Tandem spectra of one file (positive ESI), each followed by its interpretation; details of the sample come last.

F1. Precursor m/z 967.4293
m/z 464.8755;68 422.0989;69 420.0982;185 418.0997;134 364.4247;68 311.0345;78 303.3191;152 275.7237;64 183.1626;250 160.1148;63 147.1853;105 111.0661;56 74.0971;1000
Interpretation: Fragments with one fitting formula: 111.0661 C4H7N4+, 74.0971 C4H12N+. No formula scored well. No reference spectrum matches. RT = 7.7 min

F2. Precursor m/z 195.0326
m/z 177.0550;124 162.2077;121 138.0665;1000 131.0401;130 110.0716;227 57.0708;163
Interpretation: Fragments with one fitting formula: 57.0708 C4H9+. No formula scored well. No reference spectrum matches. RT = 8.5 min

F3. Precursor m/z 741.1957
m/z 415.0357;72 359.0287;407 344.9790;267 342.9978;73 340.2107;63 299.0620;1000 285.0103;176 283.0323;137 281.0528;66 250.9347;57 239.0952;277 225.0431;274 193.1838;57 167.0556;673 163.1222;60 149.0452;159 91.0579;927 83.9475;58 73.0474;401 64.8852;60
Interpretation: Likely siloxane background ion. Estimated probability 0.95. RT = 8.3 min

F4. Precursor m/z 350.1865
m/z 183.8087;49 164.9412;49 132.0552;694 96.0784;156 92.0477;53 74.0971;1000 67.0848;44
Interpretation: Fragments with one fitting formula: 132.0552 C7H6N3+, 74.0971 C4H12N+. No formula scored well. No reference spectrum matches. RT = 7.8 min

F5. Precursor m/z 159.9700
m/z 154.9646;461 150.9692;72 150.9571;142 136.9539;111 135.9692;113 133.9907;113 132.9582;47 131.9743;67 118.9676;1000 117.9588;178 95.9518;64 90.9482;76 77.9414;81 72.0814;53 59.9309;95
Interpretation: Likely inorganic or metal-containing ion. Estimated probability 0.80. RT = 8.6 min

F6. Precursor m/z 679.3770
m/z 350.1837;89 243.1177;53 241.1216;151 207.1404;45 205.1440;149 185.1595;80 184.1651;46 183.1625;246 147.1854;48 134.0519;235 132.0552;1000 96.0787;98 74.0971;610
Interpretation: Fragments with one fitting formula: 132.0552 C7H6N3+, 74.0971 C4H12N+. No formula scored well. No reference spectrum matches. RT = 7.9 min

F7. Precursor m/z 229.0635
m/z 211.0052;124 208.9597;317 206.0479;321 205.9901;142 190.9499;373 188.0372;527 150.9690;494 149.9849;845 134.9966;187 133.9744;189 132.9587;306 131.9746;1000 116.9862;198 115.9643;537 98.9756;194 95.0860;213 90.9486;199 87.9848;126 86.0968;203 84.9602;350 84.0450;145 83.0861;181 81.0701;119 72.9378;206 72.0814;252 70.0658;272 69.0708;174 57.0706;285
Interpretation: Likely iron adduct ion: FeC8H17N2O2+. Estimated probability 0.73. RT = 8.6 min

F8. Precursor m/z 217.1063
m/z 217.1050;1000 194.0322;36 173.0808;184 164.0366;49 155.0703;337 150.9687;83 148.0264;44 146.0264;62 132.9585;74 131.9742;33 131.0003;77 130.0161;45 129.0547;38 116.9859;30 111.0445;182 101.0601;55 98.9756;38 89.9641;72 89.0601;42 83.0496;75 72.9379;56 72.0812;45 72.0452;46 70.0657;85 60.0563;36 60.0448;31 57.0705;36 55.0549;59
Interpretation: Fragments with one fitting formula: 111.0445 C6H7O2+, 101.0601 C5H9O2+, 89.0601 C4H9O2+, 83.0496 C5H7O+, 72.0812 C4H10N+, 72.0452 C3H6NO+, 70.0657 C4H8N+, 60.0448 C2H6NO+, 57.0705 C4H9+, 55.0549 C4H7+. Often a marker: 70.0657 (proline immonium); isomers are possible. No formula scored well. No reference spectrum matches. RT = 8.6 min

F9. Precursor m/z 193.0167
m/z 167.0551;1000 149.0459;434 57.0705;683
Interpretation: Likely siloxane background ion. Estimated probability 0.95. RT = 9.0 min

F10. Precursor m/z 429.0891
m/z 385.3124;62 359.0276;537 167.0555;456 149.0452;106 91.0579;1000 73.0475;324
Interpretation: Likely siloxane background ion. Estimated probability 0.95. RT = 8.1 min

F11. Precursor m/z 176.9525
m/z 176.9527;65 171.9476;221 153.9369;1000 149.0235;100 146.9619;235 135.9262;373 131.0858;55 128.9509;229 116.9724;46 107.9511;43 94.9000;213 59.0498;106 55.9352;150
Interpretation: Likely inorganic or metal-containing ion. Estimated probability 0.80. RT = 7.8 min

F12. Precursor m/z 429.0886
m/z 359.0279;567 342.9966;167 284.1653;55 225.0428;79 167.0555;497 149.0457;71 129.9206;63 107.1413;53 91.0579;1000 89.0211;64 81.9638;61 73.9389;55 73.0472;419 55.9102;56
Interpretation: Likely siloxane background ion. Estimated probability 0.95. RT = 9.0 min

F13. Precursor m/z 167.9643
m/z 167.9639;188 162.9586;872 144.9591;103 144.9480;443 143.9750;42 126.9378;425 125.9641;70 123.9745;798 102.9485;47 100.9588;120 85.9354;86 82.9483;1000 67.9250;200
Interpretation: Likely inorganic or metal-containing ion. Estimated probability 0.80. RT = 8.6 min

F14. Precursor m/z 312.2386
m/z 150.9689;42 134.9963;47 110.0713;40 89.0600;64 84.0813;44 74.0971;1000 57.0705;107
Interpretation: Fragments with one fitting formula: 89.0600 C4H9O2+, 74.0971 C4H12N+, 57.0705 C4H9+. No formula scored well. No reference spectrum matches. RT = 8.6 min

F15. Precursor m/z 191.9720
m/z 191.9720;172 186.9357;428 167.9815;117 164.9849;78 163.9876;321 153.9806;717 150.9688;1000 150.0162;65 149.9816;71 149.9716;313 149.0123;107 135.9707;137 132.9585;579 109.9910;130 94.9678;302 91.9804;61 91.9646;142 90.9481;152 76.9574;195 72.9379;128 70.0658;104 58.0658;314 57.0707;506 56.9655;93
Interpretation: Likely inorganic or metal-containing ion. Estimated probability 0.65. RT = 8.6 min

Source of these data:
Run type: blank
Title: ChemProp2-Xenobiotic Metabolism
Tags: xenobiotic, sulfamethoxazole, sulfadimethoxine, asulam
